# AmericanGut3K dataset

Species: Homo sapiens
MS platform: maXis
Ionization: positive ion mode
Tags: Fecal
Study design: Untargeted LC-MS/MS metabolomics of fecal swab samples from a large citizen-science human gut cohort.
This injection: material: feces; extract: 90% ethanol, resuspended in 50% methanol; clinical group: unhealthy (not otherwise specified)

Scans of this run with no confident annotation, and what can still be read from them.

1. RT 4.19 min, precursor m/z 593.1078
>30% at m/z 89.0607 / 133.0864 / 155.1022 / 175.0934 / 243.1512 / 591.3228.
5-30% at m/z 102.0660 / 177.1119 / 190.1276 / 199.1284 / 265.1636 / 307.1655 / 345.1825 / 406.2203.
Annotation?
Unassigned.

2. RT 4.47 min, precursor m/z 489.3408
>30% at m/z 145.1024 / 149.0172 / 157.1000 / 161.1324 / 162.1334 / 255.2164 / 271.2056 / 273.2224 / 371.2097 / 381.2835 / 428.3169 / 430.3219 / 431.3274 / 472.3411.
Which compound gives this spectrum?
Ion formula probably C29H46NO5+. What was isolated is the M+1 isotope of that ion.

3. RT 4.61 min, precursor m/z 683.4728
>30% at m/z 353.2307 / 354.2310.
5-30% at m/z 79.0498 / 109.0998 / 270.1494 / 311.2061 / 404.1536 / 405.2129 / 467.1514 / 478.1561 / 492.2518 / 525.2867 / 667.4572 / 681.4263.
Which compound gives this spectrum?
No confident match or formula.

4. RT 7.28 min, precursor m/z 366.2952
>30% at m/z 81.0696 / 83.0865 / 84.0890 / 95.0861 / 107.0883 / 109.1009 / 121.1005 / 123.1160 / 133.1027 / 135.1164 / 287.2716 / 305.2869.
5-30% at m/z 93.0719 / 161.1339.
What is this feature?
Low-mass fragments fit 135.1164 C10H15+, 123.1160 C9H15+, 121.1005 C9H13+, 109.1009 C8H13+, 95.0861 C7H11+, 81.0696 C6H9+.

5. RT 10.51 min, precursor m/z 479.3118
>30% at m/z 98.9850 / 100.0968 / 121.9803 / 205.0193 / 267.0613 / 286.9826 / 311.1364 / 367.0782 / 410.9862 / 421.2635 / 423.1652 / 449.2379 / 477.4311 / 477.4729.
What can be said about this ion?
Ion formula probably C24H48O7P+. This scan alone may not settle the call.
